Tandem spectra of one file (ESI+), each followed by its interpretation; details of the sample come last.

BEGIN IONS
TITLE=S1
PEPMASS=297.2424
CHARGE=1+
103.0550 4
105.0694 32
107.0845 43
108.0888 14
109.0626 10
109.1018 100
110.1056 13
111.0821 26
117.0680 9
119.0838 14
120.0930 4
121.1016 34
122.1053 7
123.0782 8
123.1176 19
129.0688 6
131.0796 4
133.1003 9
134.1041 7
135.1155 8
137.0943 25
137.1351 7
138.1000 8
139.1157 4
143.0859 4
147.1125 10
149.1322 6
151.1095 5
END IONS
Ion C18H33O3+, likely [M+H]+ of C18H32O3; structure open. Confidence 0.78. RT 2089 s.
Annotated peaks: 149.1322 C11H17+; 143.0859 C11H11+; 123.1176 C9H15+; 121.1016 C9H13+; 109.1018 C8H13+; 105.0694 C8H9+

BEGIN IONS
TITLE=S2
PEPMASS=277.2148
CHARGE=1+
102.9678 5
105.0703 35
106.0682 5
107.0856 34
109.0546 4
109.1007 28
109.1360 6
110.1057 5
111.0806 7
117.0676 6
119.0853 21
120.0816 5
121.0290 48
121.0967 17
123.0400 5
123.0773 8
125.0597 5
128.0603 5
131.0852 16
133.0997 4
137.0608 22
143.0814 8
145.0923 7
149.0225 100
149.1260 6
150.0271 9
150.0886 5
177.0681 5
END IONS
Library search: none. No formula scored well. Fragments with one fitting formula: 119.0853 C9H11+, 111.0806 C7H11O+, 107.0856 C8H11+, 105.0703 C8H9+. RT 2090 s.

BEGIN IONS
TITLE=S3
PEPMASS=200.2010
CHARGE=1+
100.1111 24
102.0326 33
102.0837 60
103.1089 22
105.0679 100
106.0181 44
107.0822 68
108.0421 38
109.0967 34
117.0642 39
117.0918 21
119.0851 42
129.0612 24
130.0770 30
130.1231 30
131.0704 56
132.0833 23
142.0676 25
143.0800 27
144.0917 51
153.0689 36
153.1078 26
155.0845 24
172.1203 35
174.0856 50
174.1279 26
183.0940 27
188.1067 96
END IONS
Ion formula probably C12H26NO+. Some main peaks are unassigned, so the spectrum may be mixed. RT 2094 s.

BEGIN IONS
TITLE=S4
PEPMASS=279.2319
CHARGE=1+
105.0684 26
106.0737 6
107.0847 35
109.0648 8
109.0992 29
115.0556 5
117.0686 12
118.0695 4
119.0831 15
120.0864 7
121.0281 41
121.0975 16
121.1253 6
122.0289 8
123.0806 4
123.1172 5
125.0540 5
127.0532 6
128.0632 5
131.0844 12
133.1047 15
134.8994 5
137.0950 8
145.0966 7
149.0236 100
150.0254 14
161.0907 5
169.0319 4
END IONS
Ion formula probably C18H31O2+. Some main peaks are unassigned, so the spectrum may be mixed. RT 2095 s.

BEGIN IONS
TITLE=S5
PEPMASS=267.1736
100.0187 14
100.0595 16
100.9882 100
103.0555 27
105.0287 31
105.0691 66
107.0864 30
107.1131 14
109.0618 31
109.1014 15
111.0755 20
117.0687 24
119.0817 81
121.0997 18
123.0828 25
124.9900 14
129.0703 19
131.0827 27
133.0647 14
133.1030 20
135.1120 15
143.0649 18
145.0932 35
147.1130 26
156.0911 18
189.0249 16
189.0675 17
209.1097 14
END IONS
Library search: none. No formula scored well. Fragments with one fitting formula: 147.1130 C6H15N2O2+, 133.0647 C9H9O+, 129.0703 C10H9+, 119.0817 C4H11N2O2+, 109.1014 C8H13+. RT 2096 s.

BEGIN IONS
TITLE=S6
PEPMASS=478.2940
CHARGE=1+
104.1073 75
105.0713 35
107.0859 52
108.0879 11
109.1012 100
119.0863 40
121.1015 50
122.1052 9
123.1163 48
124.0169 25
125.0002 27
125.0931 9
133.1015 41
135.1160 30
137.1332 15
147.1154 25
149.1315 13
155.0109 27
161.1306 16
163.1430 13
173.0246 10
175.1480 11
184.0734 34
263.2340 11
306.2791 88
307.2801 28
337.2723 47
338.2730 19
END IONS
Ion formula probably C23H45NO7P+. Likely class: Glycerophospholipids. Confidence 0.78. RT 2097 s.
Annotated peaks: 306.2791 C20H36NO+; 184.0734 C5H15NO4P+; 175.1480 C13H19+; 155.0109 C3H8O5P+; 137.1332 C10H17+; 133.1015 C10H13+; 125.0002 C2H6O4P+; 124.0169 C2H7NO3P+; 123.1163 C9H15+; 121.1015 C9H13+; 119.0863 C9H11+; 109.1012 C8H13+; 107.0859 C8H11+; 104.1073 C5H14NO+

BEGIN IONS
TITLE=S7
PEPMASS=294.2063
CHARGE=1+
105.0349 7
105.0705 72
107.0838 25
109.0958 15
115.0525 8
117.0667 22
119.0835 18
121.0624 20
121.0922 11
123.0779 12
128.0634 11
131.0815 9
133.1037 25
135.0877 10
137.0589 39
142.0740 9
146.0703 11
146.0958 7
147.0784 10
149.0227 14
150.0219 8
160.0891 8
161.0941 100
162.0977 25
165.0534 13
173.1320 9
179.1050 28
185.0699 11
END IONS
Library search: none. No formula scored well. RT 2104 s.

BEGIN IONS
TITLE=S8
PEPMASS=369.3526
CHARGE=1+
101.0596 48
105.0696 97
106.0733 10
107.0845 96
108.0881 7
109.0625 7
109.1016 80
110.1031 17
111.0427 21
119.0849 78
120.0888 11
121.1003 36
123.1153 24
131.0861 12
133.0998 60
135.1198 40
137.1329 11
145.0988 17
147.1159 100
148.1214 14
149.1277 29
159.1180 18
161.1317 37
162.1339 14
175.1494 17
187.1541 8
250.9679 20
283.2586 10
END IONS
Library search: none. No formula scored well. Fragments with one fitting formula: 137.1329 C10H17+, 131.0861 C10H11+, 109.1016 C8H13+, 105.0696 C8H9+, 101.0596 C5H9O2+. RT 2105 s.

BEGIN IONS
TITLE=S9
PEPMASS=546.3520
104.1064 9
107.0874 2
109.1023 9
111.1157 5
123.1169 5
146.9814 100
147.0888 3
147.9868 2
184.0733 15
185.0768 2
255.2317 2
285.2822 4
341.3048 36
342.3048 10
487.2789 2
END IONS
Probably LPC 18:0, C26H54NO7P, as [M+Na]+. Confidence 0.75. RT 2107 s.
Annotated peaks: 341.3048 C21H41O3+; 146.9814 C2H5NaO4P+; 123.1169 C9H15+; 109.1023 C8H13+; 104.1064 C5H14NO+

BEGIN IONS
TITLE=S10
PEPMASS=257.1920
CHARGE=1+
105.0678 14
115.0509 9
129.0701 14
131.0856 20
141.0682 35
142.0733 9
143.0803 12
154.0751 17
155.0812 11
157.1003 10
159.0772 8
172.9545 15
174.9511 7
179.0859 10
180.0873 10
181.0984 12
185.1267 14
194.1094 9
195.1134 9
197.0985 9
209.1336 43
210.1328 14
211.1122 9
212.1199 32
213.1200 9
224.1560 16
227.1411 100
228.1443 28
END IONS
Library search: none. No formula scored well. Fragments with one fitting formula: 131.0856 C10H11+, 129.0701 C10H9+. RT 2108 s.

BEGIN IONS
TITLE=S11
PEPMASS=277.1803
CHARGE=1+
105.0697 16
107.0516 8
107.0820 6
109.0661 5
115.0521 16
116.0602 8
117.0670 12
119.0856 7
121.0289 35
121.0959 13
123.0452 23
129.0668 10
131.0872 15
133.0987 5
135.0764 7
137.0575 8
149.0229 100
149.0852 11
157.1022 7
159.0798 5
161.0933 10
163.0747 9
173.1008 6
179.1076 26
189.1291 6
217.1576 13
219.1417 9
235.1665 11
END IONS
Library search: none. No formula scored well. Fragments with one fitting formula: 119.0856 C9H11+, 105.0697 C8H9+. RT 2112 s.

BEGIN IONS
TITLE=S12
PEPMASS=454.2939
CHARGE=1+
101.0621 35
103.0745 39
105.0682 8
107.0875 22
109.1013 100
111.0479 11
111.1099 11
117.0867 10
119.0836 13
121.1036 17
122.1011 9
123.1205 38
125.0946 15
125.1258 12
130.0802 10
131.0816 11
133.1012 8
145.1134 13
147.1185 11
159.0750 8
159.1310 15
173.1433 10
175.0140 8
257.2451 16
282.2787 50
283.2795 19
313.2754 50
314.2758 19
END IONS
Ion formula probably C28H40NO4+. This scan alone may not settle the call. RT 2117 s.

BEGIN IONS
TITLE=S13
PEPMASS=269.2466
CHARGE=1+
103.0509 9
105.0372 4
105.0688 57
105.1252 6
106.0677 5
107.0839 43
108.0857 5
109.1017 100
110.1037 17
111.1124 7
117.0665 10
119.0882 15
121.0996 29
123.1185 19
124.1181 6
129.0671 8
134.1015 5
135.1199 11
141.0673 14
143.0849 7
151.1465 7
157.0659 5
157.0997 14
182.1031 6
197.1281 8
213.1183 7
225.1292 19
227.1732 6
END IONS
Ion formula probably C17H33O2+. This scan alone may not settle the call. Some main peaks are unassigned, so the spectrum may be mixed. RT 2122 s.

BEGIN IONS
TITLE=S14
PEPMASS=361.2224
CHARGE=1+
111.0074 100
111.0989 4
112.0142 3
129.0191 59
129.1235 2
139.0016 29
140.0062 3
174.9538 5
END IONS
Ion formula probably C18H33O7+. The call may need more than this one scan. Confidence 0.67. RT 2125 s.
Chance of each structure for C18H32O7 [M+H]+: Tributyl citrate, CCCCOC(=O)CC(O)(CC(=O)OCCCC)C(=O)OCCCC, p=55%; tris(2-methylpropyl) 2-hydroxypropane-1,2,3-tricarboxylate, CC(C)COC(=O)CC(O)(CC(=O)OCC(C)C)C(=O)OCC(C)C, p=3%; other, p=42%
Annotated peaks: 129.0191 C5H5O4+; 111.0074 C5H3O3+

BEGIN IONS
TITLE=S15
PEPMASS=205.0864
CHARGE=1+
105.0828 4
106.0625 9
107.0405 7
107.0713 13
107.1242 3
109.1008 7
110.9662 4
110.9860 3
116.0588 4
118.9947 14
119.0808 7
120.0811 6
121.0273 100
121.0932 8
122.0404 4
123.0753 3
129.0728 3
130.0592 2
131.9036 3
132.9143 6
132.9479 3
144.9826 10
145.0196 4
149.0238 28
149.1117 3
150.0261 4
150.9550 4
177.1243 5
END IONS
Ion formula probably C12H13O3+. This scan alone may not settle the call. RT 2126 s.

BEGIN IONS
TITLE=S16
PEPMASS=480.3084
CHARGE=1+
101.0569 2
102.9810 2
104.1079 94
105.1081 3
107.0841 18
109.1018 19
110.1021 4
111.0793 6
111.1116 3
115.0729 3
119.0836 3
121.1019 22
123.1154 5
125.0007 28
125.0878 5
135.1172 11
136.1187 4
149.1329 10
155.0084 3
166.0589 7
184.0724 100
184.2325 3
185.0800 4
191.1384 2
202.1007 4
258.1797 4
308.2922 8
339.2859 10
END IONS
Composition C23H47NO7P+; not identified further. Likely class: Glycerophospholipids. This scan alone may not settle the call. Confidence 0.95. RT 2130 s.
Annotated peaks: 184.0724 C9H12O4+•; 149.1329 C11H17+; 135.1172 C10H15+; 125.0007 C2H6O4P+; 121.1019 C9H13+; 109.1018 C8H13+; 104.1079 C5H14NO+

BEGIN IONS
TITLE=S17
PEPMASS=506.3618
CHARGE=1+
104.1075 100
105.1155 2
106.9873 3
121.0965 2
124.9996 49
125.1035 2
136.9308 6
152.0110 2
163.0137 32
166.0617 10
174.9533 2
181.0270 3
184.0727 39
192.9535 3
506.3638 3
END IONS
A weak lead: LPC O-18:2, C26H52NO6P, [M+H]+. Confidence 0.57. RT 2131 s.
Annotated peaks: 506.3638 C26H53NO6P+ precursor; 184.0727 C5H15NO4P+; 124.9996 C2H6O4P+; 104.1075 C5H14NO+

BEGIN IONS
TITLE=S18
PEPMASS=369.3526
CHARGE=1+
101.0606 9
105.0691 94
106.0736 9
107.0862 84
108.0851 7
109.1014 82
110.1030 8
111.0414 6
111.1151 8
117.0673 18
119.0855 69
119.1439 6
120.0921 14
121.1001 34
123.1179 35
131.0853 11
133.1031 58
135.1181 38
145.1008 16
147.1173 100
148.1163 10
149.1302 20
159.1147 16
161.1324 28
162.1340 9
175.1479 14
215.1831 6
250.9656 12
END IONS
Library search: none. No formula scored well. Fragments with one fitting formula: 161.1324 C12H17+, 147.1173 C11H15+, 131.0853 C10H11+, 119.0855 C9H11+, 109.1014 C8H13+. RT 2134 s.

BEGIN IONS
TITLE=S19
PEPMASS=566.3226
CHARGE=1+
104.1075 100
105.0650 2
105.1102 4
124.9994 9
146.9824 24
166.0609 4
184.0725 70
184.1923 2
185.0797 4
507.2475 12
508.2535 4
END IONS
A weak lead: LPC 20:4, C28H50NO7P, [M+Na]+. Confidence 0.56. RT 2135 s.
Annotated peaks: 507.2475 C25H41NaO7P+; 184.0725 C10H11NNaO+; 146.9824 C2H5NaO4P+; 104.1075 C5H14NO+

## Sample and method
Listed for the study as a whole: rat, mouse
Mass spectrometer: 6530 QTOF/MS
Preparation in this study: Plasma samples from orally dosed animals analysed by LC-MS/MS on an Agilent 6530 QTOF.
Time: 2 h
Material: plasma
Project: sildenafil oral dosing in vivo data at rat, mouse
